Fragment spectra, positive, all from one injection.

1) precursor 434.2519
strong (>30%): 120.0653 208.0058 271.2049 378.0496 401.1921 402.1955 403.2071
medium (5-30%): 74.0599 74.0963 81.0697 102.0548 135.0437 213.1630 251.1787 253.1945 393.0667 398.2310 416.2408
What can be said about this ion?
C24H36NO6+; most likely C24H35NO6 as [M+H]+. No structure assigned. It comes off at 5.4 min.

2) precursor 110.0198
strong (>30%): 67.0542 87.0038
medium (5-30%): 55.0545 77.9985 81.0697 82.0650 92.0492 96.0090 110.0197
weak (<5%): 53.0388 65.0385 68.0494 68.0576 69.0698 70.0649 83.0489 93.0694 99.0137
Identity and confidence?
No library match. Formula: undetermined. It comes off at 5.4 min.

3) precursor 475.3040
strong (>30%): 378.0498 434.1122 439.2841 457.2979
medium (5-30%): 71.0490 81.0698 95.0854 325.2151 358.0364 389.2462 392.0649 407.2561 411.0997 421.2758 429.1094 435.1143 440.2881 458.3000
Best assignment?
The ion is C28H43O6+. A better scan would help confirm this. It comes off at 5.2 min.

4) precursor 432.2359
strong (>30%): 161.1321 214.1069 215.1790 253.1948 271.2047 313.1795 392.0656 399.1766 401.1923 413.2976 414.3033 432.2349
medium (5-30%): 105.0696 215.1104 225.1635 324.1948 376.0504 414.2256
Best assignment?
Best ion formula, uncertain: C24H34NO6+. A better scan would help confirm this. Estimated probability 0.88. It comes off at 5.3 min.
Assigned peaks: m/z 105.0696 C8H9+; m/z 161.1321 C12H17+; m/z 214.1069 C10H16NO4+; m/z 215.1790 C16H23+; m/z 225.1635 C17H21+; m/z 253.1948 C19H25+; m/z 271.2047 C19H27O+; m/z 313.1795 C20H25O3+; m/z 324.1948 C21H26NO2+; m/z 414.2256 C24H32NO5+ (H2O lost); m/z 432.2349 C24H34NO6+ (precursor)

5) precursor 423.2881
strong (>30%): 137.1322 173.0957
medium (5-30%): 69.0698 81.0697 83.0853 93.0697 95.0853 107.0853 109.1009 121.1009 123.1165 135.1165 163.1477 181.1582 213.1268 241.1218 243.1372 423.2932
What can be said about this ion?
Best ion formula, uncertain: C28H39O3+. Estimated probability 0.81. It comes off at 5.4 min.
Assigned peaks: m/z 69.0698 C5H9+; m/z 81.0697 C6H9+; m/z 83.0853 C6H11+; m/z 93.0697 C7H9+; m/z 95.0853 C7H11+; m/z 107.0853 C8H11+; m/z 109.1009 C8H13+; m/z 123.1165 C9H15+; m/z 135.1165 C10H15+; m/z 137.1322 C10H17+; m/z 163.1477 C12H19+; m/z 173.0957 C12H13O+; m/z 181.1582 C12H21O+; m/z 213.1268 C15H17O+; m/z 241.1218 C16H17O2+; m/z 243.1372 C16H19O2+; m/z 423.2932 C28H39O3+ (precursor)

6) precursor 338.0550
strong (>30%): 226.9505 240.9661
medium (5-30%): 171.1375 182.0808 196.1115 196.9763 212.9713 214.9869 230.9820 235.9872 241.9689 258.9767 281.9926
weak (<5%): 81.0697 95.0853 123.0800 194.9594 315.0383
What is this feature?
Likely inorganic or metal-containing ion. A better scan would help confirm this. Estimated probability 0.78. It comes off at 5.4 min.

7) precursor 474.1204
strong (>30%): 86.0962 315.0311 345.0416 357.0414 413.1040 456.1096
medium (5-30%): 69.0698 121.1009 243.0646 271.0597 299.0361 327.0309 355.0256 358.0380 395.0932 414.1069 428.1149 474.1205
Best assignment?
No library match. Tentative formulas, best first: C17H25NNaO13+ (score 0.65, explains 91%); C23H24NO8S+ (score 0.31, explains 91%). If right, neutral C17H25NO13, [M+Na]+. Under C17H25NNaO13+: peaks explained: 456.1096 C17H23NNaO12+, 428.1149 C16H23NNaO11+, 413.1040 C16H22NaO11+, 395.0932 C16H20NaO10+, 358.0380 C11H13NNaO11+, 357.0414 C12H14NaO11+, 355.0256 C12H12NaO11+, 345.0416 C11H14NaO11+, 327.0309 C11H12NaO10+, 315.0311 C10H12NaO10+, 299.0361 C10H12NaO9+, 271.0597 C15H11O5+, 243.0646 C14H11O4+, 86.0962 C5H12N+, 69.0698 C5H9+. Mass differences fit H2O to 456.1096, CH2O2 to 428.1149. It comes off at 5.4 min.

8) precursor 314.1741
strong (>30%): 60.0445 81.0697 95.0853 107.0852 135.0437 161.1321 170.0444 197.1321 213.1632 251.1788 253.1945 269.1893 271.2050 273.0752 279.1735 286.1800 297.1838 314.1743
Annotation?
Best ion formula, uncertain: C19H24NO3+. Estimated probability 0.72. It comes off at 5.4 min.
Assigned peaks: m/z 60.0445 C2H6NO+; m/z 81.0697 C6H9+; m/z 95.0853 C7H11+; m/z 107.0852 C8H11+; m/z 135.0437 C8H7O2+; m/z 161.1321 C12H17+; m/z 197.1321 C15H17+; m/z 213.1632 C16H21+; m/z 286.1800 C18H24NO2+ (CO lost); m/z 314.1743 C19H24NO3+ (precursor)

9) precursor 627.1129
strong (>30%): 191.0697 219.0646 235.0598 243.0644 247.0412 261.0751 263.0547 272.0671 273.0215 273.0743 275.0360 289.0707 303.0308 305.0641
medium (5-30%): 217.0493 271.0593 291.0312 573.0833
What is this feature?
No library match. Formula: undetermined. Mass differences fit 3 H2O to 573.0833. It comes off at 5.3 min.

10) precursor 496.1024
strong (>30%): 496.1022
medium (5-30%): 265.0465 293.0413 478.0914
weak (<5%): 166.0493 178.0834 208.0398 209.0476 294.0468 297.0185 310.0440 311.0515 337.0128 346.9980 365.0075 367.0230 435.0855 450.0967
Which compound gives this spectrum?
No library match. Tentative formulas, best first: C23H23NNaO8S+ (score 0.85, explains 97%). If right, neutral C23H23NO8S, [M+Na]+. Under C23H23NNaO8S+: main product ions: 478.0914 C23H21NNaO7S+, 450.0967 C22H21NNaO6S+, 435.0855 C22H20NaO6S+, 367.0230 C17H12NaO6S+, 365.0075 C17H10NaO6S+, 337.0128 C16H10NaO5S+, 297.0185 C14H10NaO4S+, 265.0465 C14H10NaO4+, 209.0476 C7H13O5S+, 208.0398 C8H11NNaO2S+, 178.0834 C8H13NNaO2+, 166.0493 C8H8NO3+. Mass differences fit H2O to 478.0914, CH2O2 to 450.0967. It comes off at 5.4 min.

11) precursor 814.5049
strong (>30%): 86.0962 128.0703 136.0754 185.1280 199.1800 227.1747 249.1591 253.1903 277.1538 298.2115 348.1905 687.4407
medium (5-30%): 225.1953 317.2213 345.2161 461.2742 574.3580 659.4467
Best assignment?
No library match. Formula: undetermined. Fragments with one fitting formula: 136.0754 C8H10NO+, 128.0703 C6H10NO2+, 86.0962 C5H12N+. Often a marker: 136.0754 (tyrosine immonium), 86.0962 (leucine or isoleucine immonium); isomers are possible. It comes off at 5.3 min.

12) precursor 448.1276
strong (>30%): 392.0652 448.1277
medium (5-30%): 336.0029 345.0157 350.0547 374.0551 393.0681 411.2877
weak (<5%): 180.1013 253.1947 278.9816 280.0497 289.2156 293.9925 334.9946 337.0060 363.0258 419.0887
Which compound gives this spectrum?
Likely metal adduct ion. Estimated probability 0.50. It comes off at 5.4 min.

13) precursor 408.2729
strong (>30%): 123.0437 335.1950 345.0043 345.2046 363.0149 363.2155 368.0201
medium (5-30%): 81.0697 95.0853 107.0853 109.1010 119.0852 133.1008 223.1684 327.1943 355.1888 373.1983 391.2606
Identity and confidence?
C23H38NO5+; most likely C23H34O5 as [M+NH4]+. No structure assigned. A better scan would help confirm this. Estimated probability 0.88. It comes off at 5.4 min.
Assigned peaks: m/z 81.0697 C6H9+; m/z 95.0853 C7H11+; m/z 107.0853 C8H11+; m/z 109.1010 C8H13+; m/z 119.0852 C9H11+; m/z 123.0437 C7H7O2+; m/z 133.1008 C10H13+; m/z 223.1684 C14H23O2+; m/z 327.1943 C21H27O3+ (C2H11NO2 lost); m/z 345.2046 C21H29O4+ (C2H9NO lost); m/z 363.2155 C21H31O5+ (C2H7N lost)

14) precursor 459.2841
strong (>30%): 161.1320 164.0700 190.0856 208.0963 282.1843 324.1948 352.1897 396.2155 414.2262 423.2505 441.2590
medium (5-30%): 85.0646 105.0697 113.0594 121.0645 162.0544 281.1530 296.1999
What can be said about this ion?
Best ion formula, uncertain: C26H39N2O5+. Estimated probability 0.77. It comes off at 5.2 min.
Assigned peaks: m/z 85.0646 C5H9O+; m/z 105.0697 C8H9+; m/z 113.0594 C6H9O2+; m/z 121.0645 C8H9O+; m/z 161.1320 C12H17+; m/z 162.0544 C9H8NO2+; m/z 164.0700 C9H10NO2+; m/z 190.0856 C11H12NO2+; m/z 208.0963 C11H14NO3+; m/z 281.1530 C19H21O2+; m/z 282.1843 C19H24NO+; m/z 296.1999 C20H26NO+; m/z 324.1948 C21H26NO2+; m/z 396.2155 C24H30NO4+ (C2H9NO lost); m/z 414.2262 C24H32NO5+ (C2H7N lost)

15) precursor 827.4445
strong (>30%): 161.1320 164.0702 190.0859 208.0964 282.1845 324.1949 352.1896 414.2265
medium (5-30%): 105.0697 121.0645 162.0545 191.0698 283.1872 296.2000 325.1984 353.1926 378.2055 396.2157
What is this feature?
Best ion formula, uncertain: C48H63N2O10+. Estimated probability 0.77. It comes off at 5.2 min.
Assigned peaks: m/z 105.0697 C8H9+; m/z 121.0645 C8H9O+; m/z 161.1320 C12H17+; m/z 162.0545 C9H8NO2+; m/z 164.0702 C9H10NO2+; m/z 190.0859 C11H12NO2+; m/z 191.0698 C11H11O3+; m/z 208.0964 C11H14NO3+; m/z 282.1845 C19H24NO+; m/z 296.2000 C20H26NO+; m/z 324.1949 C21H26NO2+; m/z 352.1896 C22H26NO3+; m/z 378.2055 C24H28NO3+; m/z 396.2157 C24H30NO4+; m/z 414.2265 C24H32NO5+

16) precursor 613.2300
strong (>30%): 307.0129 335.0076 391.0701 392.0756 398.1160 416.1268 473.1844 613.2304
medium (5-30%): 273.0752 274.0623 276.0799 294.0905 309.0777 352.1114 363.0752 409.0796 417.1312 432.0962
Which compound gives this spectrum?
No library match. Tentative formulas, best first: C30H37N4O8S+ (score 0.10, explains 100%). It comes off at 5.4 min.

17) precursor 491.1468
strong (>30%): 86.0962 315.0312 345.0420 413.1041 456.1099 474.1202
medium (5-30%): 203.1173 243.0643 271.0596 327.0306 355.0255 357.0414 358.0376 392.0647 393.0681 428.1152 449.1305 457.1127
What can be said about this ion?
Likely metal adduct ion. Estimated probability 0.55. It comes off at 5.4 min.

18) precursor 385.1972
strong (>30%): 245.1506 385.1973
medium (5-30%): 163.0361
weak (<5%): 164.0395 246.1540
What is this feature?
C21H30NaO5+; most likely C21H30O5 as [M+Na]+. No structure assigned. Estimated probability 0.72. It comes off at 5.4 min.
Ranked candidates for C21H30O5 [M+Na]+: Talarolutin A, CC1CC(=O)C2=C(O1)OC1(C)CCC3C(C)(C)C(O)CC(=O)C3(C)C1C2: 6%; CC1CC(=O)C2=C(O1)OC1(C)CCC3(O)C(C)(C)CCC(=O)C3(C)C1C2: 4%; none of these: 90%
Assigned peaks: m/z 163.0361 C7H8NaO3+; m/z 245.1506 C14H22NaO2+; m/z 385.1973 C21H30NaO5+ (precursor)

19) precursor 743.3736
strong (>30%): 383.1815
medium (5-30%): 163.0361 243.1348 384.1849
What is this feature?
Best ion formula, uncertain: C42H56NaO10+. Likely class: Naphthopyrans. Estimated probability 0.87. It comes off at 5.3 min.
Assigned peaks: m/z 163.0361 C7H8NaO3+; m/z 243.1348 C14H20NaO2+; m/z 383.1815 C21H28NaO5+

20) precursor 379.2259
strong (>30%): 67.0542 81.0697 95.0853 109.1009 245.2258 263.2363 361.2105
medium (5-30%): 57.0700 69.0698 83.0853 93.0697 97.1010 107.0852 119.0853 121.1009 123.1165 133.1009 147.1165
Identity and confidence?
Best ion formula, uncertain: C25H31O3+. A better scan would help confirm this. Estimated probability 0.84. It comes off at 5.4 min.
Ranked candidates for C25H32O4 [M+H-H2O]+: Melengestrol acetate, C=C1CC2C3C=C(C)C4=CC(=O)CCC4(C)C3CCC2(C)C1(OC(C)=O)C(C)=O: 19%; none of these: 81%
Assigned peaks: m/z 57.0700 C4H9+; m/z 67.0542 C5H7+; m/z 69.0698 C5H9+; m/z 81.0697 C6H9+; m/z 83.0853 C6H11+; m/z 93.0697 C7H9+; m/z 95.0853 C7H11+; m/z 97.1010 C7H13+; m/z 107.0852 C8H11+; m/z 109.1009 C8H13+; m/z 119.0853 C9H11+; m/z 123.1165 C9H15+; m/z 133.1009 C10H13+; m/z 147.1165 C11H15+

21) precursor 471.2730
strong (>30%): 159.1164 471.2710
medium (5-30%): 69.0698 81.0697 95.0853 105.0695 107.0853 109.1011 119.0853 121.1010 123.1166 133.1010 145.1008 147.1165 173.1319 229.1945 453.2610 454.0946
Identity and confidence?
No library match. Formula: undetermined. Fragments with one fitting formula: 173.1319 C13H17+, 159.1164 C12H15+, 147.1165 C11H15+, 145.1008 C11H13+, 133.1010 C10H13+, 123.1166 C9H15+, 119.0853 C9H11+, 109.1011 C8H13+, 107.0853 C8H11+, 105.0695 C8H9+, 95.0853 C7H11+, 81.0697 C6H9+, 69.0698 C5H9+. It comes off at 5.4 min.

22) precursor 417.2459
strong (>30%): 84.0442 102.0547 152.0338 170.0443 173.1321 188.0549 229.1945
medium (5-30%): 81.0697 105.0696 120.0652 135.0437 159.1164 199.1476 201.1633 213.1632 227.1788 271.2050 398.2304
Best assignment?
Best ion formula, uncertain: C24H34NO5+. What was isolated is the M+1 isotope of that ion. Estimated probability 0.80. It comes off at 5.4 min.

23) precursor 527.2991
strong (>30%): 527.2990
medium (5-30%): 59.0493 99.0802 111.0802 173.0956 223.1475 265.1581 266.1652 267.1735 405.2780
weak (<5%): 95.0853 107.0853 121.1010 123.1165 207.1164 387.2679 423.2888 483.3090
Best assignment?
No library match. Tentative formulas, best first: C31H43O7+ (score 0.86, explains 100%). Under C31H43O7+: main product ions: 483.3090 C30H43O5+, 423.2888 C28H39O3+, 405.2780 C28H37O2+, 387.2679 C28H35O+, 267.1735 C19H23O+, 265.1581 C19H21O+, 223.1475 C17H19+, 207.1164 C16H15+, 173.0956 C12H13O+, 123.1165 C9H15+, 111.0802 C7H11O+, 107.0853 C8H11+, 99.0802 C6H11O+, 95.0853 C7H11+, 59.0493 C3H7O+. Mass differences fit CO2 to 483.3090. It comes off at 5.4 min.

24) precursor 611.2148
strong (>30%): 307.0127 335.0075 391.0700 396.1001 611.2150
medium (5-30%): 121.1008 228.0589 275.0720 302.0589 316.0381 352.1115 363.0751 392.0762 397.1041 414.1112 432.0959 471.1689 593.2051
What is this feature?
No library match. Tentative formulas, best first: C30H35N4O8S+ (score 0.21, explains 100%). Mass differences fit H2O to 593.2051. It comes off at 5.3 min.

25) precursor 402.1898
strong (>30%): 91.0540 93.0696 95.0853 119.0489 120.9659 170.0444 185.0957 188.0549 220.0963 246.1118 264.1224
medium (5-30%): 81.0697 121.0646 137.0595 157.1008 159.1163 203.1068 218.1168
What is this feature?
Best ion formula, uncertain: C22H28NO6+. Estimated probability 0.85. It comes off at 5.4 min.
Ranked candidates for C22H27NO6 [M+H]+: Tirandalydigin, CC(C=CC(O)=C1C(=O)CNC1=O)=CC(C)C1OC2(C)OC(C=CC23CO3)C1C: 20%; none of these: 80%
Assigned peaks: m/z 81.0697 C6H9+; m/z 91.0540 C7H7+; m/z 93.0696 C7H9+; m/z 95.0853 C7H11+; m/z 119.0489 C8H7O+; m/z 121.0646 C8H9O+; m/z 137.0595 C8H9O2+; m/z 157.1008 C12H13+; m/z 159.1163 C12H15+; m/z 170.0444 C7H8NO4+; m/z 185.0957 C13H13O+; m/z 188.0549 C7H10NO5+; m/z 203.1068 C13H15O2+; m/z 218.1168 C13H16NO2+; m/z 220.0963 C12H14NO3+; m/z 246.1118 C14H16NO3+; m/z 264.1224 C14H18NO4+

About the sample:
Species: Alternaria
Acquired on: Q Exactive
Sample metadata: time: 3 weeks; method: C18 reverse phase, positive ESI, Q Exactive; extract: ethyl acetate; material: fungal culture extract
Title: Chemical and Genetic Fungal Diversity
